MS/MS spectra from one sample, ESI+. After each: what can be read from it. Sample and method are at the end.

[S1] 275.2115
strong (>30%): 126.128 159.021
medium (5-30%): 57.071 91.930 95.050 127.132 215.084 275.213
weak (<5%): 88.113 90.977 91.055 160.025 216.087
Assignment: Likely Ropivacaine, CCCN1CCCCC1C(=O)Nc1c(C)cccc1C or a close isomer (C17H26N2O, [M+H]+). Likely class: Carboxylic acids and derivatives. (p = 0.83). Retention time: 214 s.
Peak assignments: m/z 57.071 C4H9+; m/z 95.050 C6H7O+; m/z 126.128 C8H16N+; m/z 275.213 precursor
Possible structures for C17H26N2O [M+H]+ (probability): Ropivacaine, CCCN1CCCCC1C(=O)Nc1c(C)cccc1C (0.42); something else (0.58)

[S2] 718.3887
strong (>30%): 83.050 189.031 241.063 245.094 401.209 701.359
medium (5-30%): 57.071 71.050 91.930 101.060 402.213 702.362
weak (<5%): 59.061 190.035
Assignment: Likely formula C35H58O10P2 ([M+NH4]+, ion C35H62NO10P2+). (p = 0.75). Retention time: 275 s.
Peak assignments: m/z 57.071 C4H9+; m/z 71.050 C4H7O+; m/z 83.050 C5H7O+; m/z 101.060 C5H9O2+; m/z 189.031 C7H10O4P+; m/z 241.063 C11H14O4P+; m/z 245.094 C11H18O4P+; m/z 401.209 C20H34O6P+; m/z 701.359 C35H59O10P2+
Possible structures for C35H58O10P2 [M+NH4]+ (probability): COP(=O)(OCC(CO)(CO)COP(=O)(OC)Oc1ccc(C(C)(C)C)cc1C(C)(C)C)Oc1ccc(C(C)(C)C)cc1C(C)(C)C (in silico) (0.13); something else (0.87)

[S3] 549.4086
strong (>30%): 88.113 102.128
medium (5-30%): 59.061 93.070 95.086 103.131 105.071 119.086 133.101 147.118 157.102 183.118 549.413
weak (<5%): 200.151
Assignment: Ion formula probably C31H58NaO6+. Another ion of the same compound would help confirm this. Some main peaks are unassigned, so the spectrum may be mixed. Retention time: 669 s.

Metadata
Sample origin: Homo sapiens
Instrument: Q-Exactive
Preparation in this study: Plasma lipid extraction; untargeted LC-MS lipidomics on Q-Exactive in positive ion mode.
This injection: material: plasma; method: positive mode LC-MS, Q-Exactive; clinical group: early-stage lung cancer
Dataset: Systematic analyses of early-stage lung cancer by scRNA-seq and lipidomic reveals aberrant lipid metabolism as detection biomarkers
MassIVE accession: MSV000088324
